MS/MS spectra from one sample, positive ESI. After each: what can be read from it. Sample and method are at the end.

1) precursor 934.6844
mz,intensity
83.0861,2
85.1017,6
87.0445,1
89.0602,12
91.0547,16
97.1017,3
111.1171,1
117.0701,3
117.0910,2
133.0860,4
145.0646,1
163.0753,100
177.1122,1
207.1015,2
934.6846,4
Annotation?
By mass alone: 91.0547 C7H7+, 89.0602 C4H9O2+, 85.1017 C6H13+. Retention 7.1 min.

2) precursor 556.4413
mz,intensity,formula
83.0861,2,
85.1017,16,C6H13+
87.0446,5,C4H7O2+
89.0602,100,C4H9O2+
97.1016,4,
99.1172,3,
111.1171,3,
113.1327,2,
117.0912,6,C6H13O2+
131.0704,2,
133.0860,52,C6H13O3+
161.1173,1,
169.1950,3,
177.1121,19,C8H17O4+
213.2210,2,
221.1383,3,
257.2472,9,C16H33O2+
265.1644,1,
283.1751,2,
301.2735,5,C18H37O3+
327.2012,2,
371.2276,5,C16H35O9+
539.4153,11,C28H59O9+ (NH3 lost)
556.4417,3,precursor
Identity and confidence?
Tentatively Octaethylene glycol monododecyl ether, CCCCCCCCCCCCOCCOCCOCCOCCOCCOCCOCCOCCO or a related isomer (C28H58O9, [M+NH4]+). Estimated probability 0.58. Retention 6.9 min.
Ranked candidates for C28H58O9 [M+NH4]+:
Octaethylene glycol monododecyl ether, CCCCCCCCCCCCOCCOCCOCCOCCOCCOCCOCCOCCO: 0.58
other: 0.42

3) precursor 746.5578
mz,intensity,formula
83.0861,2,
85.1017,12,C6H13+
87.0445,13,C4H7O2+
89.0602,100,C4H9O2+
97.1016,3,
99.1174,3,
107.0707,2,
111.1169,2,
117.0913,8,C6H13O2+
130.0864,2,
131.0703,4,
133.0860,63,C6H13O3+
161.1173,2,
175.0968,2,
177.1121,19,C8H17O4+
183.0915,2,
183.2110,2,
211.0867,4,
221.1387,4,
253.1338,2,
271.2635,3,
297.2400,2,
309.1913,2,
315.2888,2,
382.2311,2,
547.3295,3,
729.5316,3,
746.5580,5,precursor
Best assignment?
Best ion formula, uncertain: C37H80NO13+. Class: Organooxygen compounds. Estimated probability 0.66. Retention 7.0 min.
Ranked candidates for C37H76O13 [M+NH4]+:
CCCCCCCCCCCCCOCCOCCOCCOCCOCCOCCOCCOCCOCCOCCOCCOCCO: 0.16
CCCCCCCCCCCC(C)OCCOCCOCCOCCOCCOCCOCCOCCOCCOCCOCCOCCO (in silico): 0.06
other: 0.78

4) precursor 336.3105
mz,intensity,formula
83.0860,2,
85.1017,17,C6H13+
89.0602,100,
97.1016,2,
99.1172,2,
107.0706,6,C4H11O3+
108.0446,2,
111.1171,2,
113.1327,1,
126.0550,2,
130.0864,2,
133.0859,31,
151.0964,73,C6H15O4+
169.1950,1,
257.2475,3,
319.2839,31,C18H39O4+ (NH3 lost)
What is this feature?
Tentatively Triethylene Glycol Monododecyl Ether, CCCCCCCCCCCCOCCOCCOCCO or a related isomer (C18H38O4, [M+NH4]+). Estimated probability 0.64. Retention 7.1 min.
Ranked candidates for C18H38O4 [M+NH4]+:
Triethylene Glycol Monododecyl Ether, CCCCCCCCCCCCOCCOCCOCCO: 0.64
2-[2-[2-(10-methylundecoxy)ethoxy]ethoxy]ethanol, CC(C)CCCCCCCCCOCCOCCOCCO: 0.06
2-[2-[2-(3-methylundecoxy)ethoxy]ethoxy]ethanol, CCCCCCCCC(C)CCOCCOCCOCCO: 0.05
2-[2-[2-(9-methylundecoxy)ethoxy]ethoxy]ethanol, CCC(C)CCCCCCCCOCCOCCOCCO: 0.04
2-[2-[2-(5-methylundecoxy)ethoxy]ethoxy]ethanol, CCCCCCC(C)CCCCOCCOCCOCCO: 0.03
other: 0.18

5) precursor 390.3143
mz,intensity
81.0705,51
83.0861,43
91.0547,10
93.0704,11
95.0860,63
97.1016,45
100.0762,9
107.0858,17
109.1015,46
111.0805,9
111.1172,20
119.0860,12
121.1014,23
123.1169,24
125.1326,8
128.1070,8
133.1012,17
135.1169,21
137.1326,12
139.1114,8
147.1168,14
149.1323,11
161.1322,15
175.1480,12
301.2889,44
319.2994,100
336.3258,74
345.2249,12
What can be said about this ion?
By mass alone: 161.1322 C12H17+, 149.1323 C11H17+, 147.1168 C11H15+, 137.1326 C10H17+, 135.1169 C10H15+, 133.1012 C10H13+, 125.1326 C9H17+, 123.1169 C9H15+, 121.1014 C9H13+, 119.0860 C9H11+, 111.1172 C8H15+, 109.1015 C8H13+, 107.0858 C8H11+, 100.0762 C5H10NO+, 97.1016 C7H13+, 95.0860 C7H11+, 93.0704 C7H9+, 91.0547 C7H7+, 83.0861 C6H11+, 81.0705 C6H9+. Retention 7.1 min.

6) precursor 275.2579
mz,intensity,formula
85.1018,27,C6H13+
89.0602,100,
97.1016,1,
99.1174,2,
107.0706,76,C4H11O3+
275.2582,1,precursor
What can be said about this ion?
[M+H]+ of C16H34O3; probably 2-(2-dodecoxyethoxy)ethanol, CCCCCCCCCCCCOCCOCCO or a near isomer. Class: Organooxygen compounds. Estimated probability 0.76. Retention 7.0 min.
Ranked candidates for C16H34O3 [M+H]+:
2-(2-dodecoxyethoxy)ethanol, CCCCCCCCCCCCOCCOCCO: 0.76
other: 0.24

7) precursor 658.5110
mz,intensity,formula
83.0861,2,
85.1017,26,C6H13+
87.0446,10,C4H7O2+
89.0602,100,C4H9O2+
97.1018,4,
99.1174,3,
103.0394,2,
111.1171,5,C8H15+
113.1327,3,
117.0912,9,C6H13O2+
125.1329,3,
127.1482,2,
131.0702,4,
133.0860,71,C6H13O3+
161.1172,2,
175.0968,2,
177.1121,22,C8H17O4+
183.2104,1,
221.1382,5,C10H21O5+
239.1494,1,
271.2632,3,
283.1757,1,
315.2888,5,C19H39O3+
327.2000,1,
371.2266,2,
459.2804,5,C20H43O11+
641.4821,10,C33H69O11+ (NH3 lost)
658.5093,8,precursor
What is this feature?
Tentatively C13-Alcohol-10-ethoxylate, CCCCCCCCCCCCCOCCOCCOCCOCCOCCOCCOCCOCCOCCOCCO or a related isomer (C33H68O11, [M+NH4]+). Estimated probability 0.52. Retention 6.9 min.
Ranked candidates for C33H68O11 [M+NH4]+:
C13-Alcohol-10-ethoxylate, CCCCCCCCCCCCCOCCOCCOCCOCCOCCOCCOCCOCCOCCOCCO: 0.41
CC(C)CCCCCCCCCCOCCOCCOCCOCCOCCOCCOCCOCCOCCOCCO: 0.05
other: 0.54

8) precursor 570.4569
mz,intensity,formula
83.0861,2,
85.1017,28,C6H13+
87.0447,6,C4H7O2+
89.0602,100,C4H9O2+
97.1016,3,
99.1174,5,C7H15+
111.1172,4,C8H15+
113.1328,5,C8H17+
117.0913,6,C6H13O2+
125.1324,2,
127.1481,3,
130.0863,2,
131.0702,2,
133.0860,71,C6H13O3+
161.1172,2,
175.0963,2,
177.1121,26,C8H17O4+
183.2106,2,
221.1382,5,C10H21O5+
239.1487,2,
271.2632,4,C17H35O2+
283.1750,4,
315.2884,4,
327.1994,3,
371.2275,12,C16H35O9+
480.2304,3,
553.4313,19,C29H61O9+ (NH3 lost)
570.4576,5,precursor
Best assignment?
Ion C29H64NO9+, likely [M+NH4]+ of C29H60O9; structure open. Class: Organooxygen compounds. Estimated probability 0.97. Retention 7.0 min.
Ranked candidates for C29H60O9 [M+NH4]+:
CCCCCCCCCCCCCOCCOCCOCCOCCOCCOCCOCCOCCO: 0.24
CCCCCCCCCCCCOCCOCCOCCOCCOCCOCCOCCOCCOC: 0.04
CC(C)CCCCCCCCCCOCCOCCOCCOCCOCCOCCOCCOCCO: 0.03
other: 0.69

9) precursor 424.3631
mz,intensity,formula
83.0860,2,
85.1018,19,C6H13+
87.0446,3,
89.0602,100,
91.0546,1,
97.1016,3,
99.1171,3,
105.0701,4,C8H9+
107.0707,2,
111.1172,4,
113.1329,2,
117.0910,2,
130.0863,1,
133.0860,54,
149.0233,14,
151.0966,5,C6H15O4+
167.0336,2,
169.1948,2,
177.1122,12,
195.1230,3,
213.2214,3,
221.1374,1,
239.1488,20,C10H23O6+
257.2473,6,
301.2736,2,
312.2324,4,
363.3100,2,
407.3367,36,C22H47O6+ (NH3 lost)
Annotation?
Tentatively Laureth-5, CCCCCCCCCCCCOCCOCCOCCOCCOCCO or a related isomer (C22H46O6, [M+NH4]+). Estimated probability 0.68. Retention 7.1 min.
Ranked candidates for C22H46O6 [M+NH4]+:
Laureth-5, CCCCCCCCCCCCOCCOCCOCCOCCOCCO: 0.68
other: 0.32

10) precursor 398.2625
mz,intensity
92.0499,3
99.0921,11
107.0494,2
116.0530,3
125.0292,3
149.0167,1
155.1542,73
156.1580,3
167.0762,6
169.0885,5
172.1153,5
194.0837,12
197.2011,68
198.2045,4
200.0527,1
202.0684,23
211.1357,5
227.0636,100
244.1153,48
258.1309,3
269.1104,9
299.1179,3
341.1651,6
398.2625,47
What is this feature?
Formula candidates: C24H36N3S+ (score 0.13, explains 89%). By mass alone: 155.1542 C9H19N2+, 99.0921 C5H11N2+. Retention 7.2 min.

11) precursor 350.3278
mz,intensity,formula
81.0704,2,
83.0861,1,
85.1017,17,C6H13+
89.0602,100,
95.0858,1,
97.1017,2,
99.1175,1,
103.0757,8,C5H11O2+
107.0708,7,C4H11O3+
108.0447,30,
109.1015,3,
111.1175,2,
126.0551,28,
133.0860,25,
143.0891,3,
149.0714,2,
151.0965,94,C6H15O4+
156.1389,2,
165.1120,5,C7H17O4+
183.2106,1,
220.1131,1,
259.2432,4,
278.1779,3,
280.1679,2,
305.1997,1,
305.2473,4,
309.2220,2,
333.3000,19,C19H41O4+ (NH3 lost)
Annotation?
Tentatively 2-[2-(2-tridecoxyethoxy)ethoxy]ethanol, CCCCCCCCCCCCCOCCOCCOCCO or a related isomer (C19H40O4, [M+NH4]+). Class: Organooxygen compounds. Estimated probability 0.56. Retention 7.2 min.
Ranked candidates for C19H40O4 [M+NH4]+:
2-[2-(2-tridecoxyethoxy)ethoxy]ethanol, CCCCCCCCCCCCCOCCOCCOCCO: 0.56
other: 0.44

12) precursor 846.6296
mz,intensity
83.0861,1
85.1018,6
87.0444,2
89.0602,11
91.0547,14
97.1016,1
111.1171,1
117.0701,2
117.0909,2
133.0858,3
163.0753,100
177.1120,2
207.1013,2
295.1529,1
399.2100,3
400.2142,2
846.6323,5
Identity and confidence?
By mass alone: 91.0547 C7H7+, 89.0602 C4H9O2+, 85.1018 C6H13+. Retention 7.2 min.

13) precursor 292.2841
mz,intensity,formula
85.1017,19,C6H13+
89.0602,75,
97.1016,2,
99.1172,2,
107.0706,100,C4H11O3+
111.1171,1,
113.1327,1,
169.1948,1,
275.2578,23,C16H35O3+ (NH3 lost)
What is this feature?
Tentatively 2-(2-dodecoxyethoxy)ethanol, CCCCCCCCCCCCOCCOCCO or a related isomer (C16H34O3, [M+NH4]+). Class: Organooxygen compounds. Estimated probability 0.54. Retention 7.0 min.
Ranked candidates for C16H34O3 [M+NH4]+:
2-(2-dodecoxyethoxy)ethanol, CCCCCCCCCCCCOCCOCCO: 0.54
2-[2-(10-methylundecoxy)ethoxy]ethanol, CC(C)CCCCCCCCCOCCOCCO: 0.04
2-[2-(9-methylundecoxy)ethoxy]ethanol, CCC(C)CCCCCCCCOCCOCCO: 0.03
other: 0.39

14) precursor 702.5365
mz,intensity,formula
83.0861,2,
85.1017,12,C6H13+
87.0446,11,C4H7O2+
89.0602,100,C4H9O2+
97.1017,3,
99.1176,2,
111.1170,3,
117.0913,8,C6H13O2+
131.0704,4,
133.0860,60,C6H13O3+
161.1173,2,
175.0960,2,
177.1121,21,C8H17O4+
183.0914,3,
183.2107,3,
211.0866,7,
212.0896,2,
221.1384,4,C10H21O5+
239.1488,2,
253.1324,2,
254.1375,2,
265.1646,2,
271.2635,5,C17H35O2+
309.1898,2,
315.2885,3,
503.3069,4,
685.5099,4,
702.5314,4,precursor
What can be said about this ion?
Best ion formula, uncertain: C35H76NO12+. Estimated probability 0.58. Retention 7.1 min.
Ranked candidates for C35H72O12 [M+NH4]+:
CCCCCCCCCCCCCOCCOCCOCCOCCOCCOCCOCCOCCOCCOCCOCCO: 0.41
other: 0.59

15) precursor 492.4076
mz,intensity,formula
80.0553,4,
83.0860,3,
84.0813,4,
85.1017,100,C6H13+
87.0446,9,C4H7O2+
89.0602,28,
91.0548,6,C7H7+
99.1171,11,C7H15+
105.0339,4,C7H5O+
115.0752,3,
117.0911,7,C6H13O2+
124.0809,3,
133.0861,16,
141.1635,10,C10H21+
149.0234,97,C8H5O3+
156.1380,8,C9H18NO+
167.0340,11,C8H7O4+
175.1333,3,
177.1121,6,
185.1289,3,
221.1389,3,
225.1379,3,
289.1809,4,
297.2170,3,
303.1136,4,
307.1910,4,
409.3410,3,
447.3564,3,
Annotation?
Ion C30H54NO4+, likely [M+NH4]+ of C30H50O4; structure open. Estimated probability 0.89. Retention 6.9 min.
Ranked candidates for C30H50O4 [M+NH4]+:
Diundecyl phthalate, CCCCCCCCCCCOC(=O)c1ccccc1C(=O)OCCCCCCCCCCC: 0.04
bis(9-methyldecyl) benzene-1,4-dicarboxylate, CC(C)CCCCCCCCOC(=O)c1ccc(C(=O)OCCCCCCCCC(C)C)cc1: 0.03
CCCCCCCCCCCCOC(=O)c1ccc(C(=O)OCCCCCCCCCC)cc1 (in silico): 0.03
other: 0.90

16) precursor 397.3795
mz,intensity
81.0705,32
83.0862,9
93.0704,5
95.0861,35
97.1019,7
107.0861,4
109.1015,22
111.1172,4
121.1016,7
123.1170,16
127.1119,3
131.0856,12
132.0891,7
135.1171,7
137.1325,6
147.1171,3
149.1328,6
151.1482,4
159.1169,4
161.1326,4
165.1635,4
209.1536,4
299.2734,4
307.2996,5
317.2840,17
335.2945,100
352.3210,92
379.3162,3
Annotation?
Formula candidates: C24H49N2O2+ (score 0.18, explains 79%). Precursor loses C2H7N to 352.3210. By mass alone: 149.1328 C11H17+, 137.1325 C10H17+, 135.1171 C10H15+, 131.0856 C10H11+, 123.1170 C9H15+, 121.1016 C9H13+, 109.1015 C8H13+, 97.1019 C7H13+, 95.0861 C7H11+, 93.0704 C7H9+, 83.0862 C6H11+, 81.0705 C6H9+. Retention 7.1 min.

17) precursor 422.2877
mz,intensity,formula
87.0446,10,C4H7O2+
89.0602,1,
100.0761,6,C5H10NO+
127.1119,2,
149.0233,3,
156.1383,100,C9H18NO+
377.2289,14,
Annotation?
Best ion formula, uncertain: C24H40NO5+. This scan alone may not settle the call. Estimated probability 0.70. Retention 7.2 min.

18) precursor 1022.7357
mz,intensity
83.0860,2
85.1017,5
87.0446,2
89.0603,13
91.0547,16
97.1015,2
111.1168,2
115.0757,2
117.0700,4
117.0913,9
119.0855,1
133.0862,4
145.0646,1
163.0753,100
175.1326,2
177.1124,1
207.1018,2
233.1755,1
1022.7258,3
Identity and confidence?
By mass alone: 91.0547 C7H7+, 89.0603 C4H9O2+. Retention 6.9 min.

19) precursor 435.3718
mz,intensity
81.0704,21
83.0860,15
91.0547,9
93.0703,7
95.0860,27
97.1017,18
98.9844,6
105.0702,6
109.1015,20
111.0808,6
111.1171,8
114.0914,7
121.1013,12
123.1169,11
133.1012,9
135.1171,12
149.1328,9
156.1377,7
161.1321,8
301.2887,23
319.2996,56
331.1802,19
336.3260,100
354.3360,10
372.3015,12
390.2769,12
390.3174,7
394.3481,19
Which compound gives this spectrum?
By mass alone: 161.1321 C12H17+, 149.1328 C11H17+, 135.1171 C10H15+, 133.1012 C10H13+, 123.1169 C9H15+, 121.1013 C9H13+, 111.1171 C8H15+, 111.0808 C7H11O+, 109.1015 C8H13+, 105.0702 C8H9+, 97.1017 C7H13+, 95.0860 C7H11+, 93.0703 C7H9+, 91.0547 C7H7+, 83.0860 C6H11+, 81.0704 C6H9+. Retention 7.1 min.

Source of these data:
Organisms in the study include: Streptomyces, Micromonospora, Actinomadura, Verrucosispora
MS platform: Q Exactive
Material: bacterial culture crude extract
Method: Q Exactive, C18, positive mode
Strain: PTE-031
Extract: ethyl acetate
Time: 7 days
Medium: medium A1
Dataset: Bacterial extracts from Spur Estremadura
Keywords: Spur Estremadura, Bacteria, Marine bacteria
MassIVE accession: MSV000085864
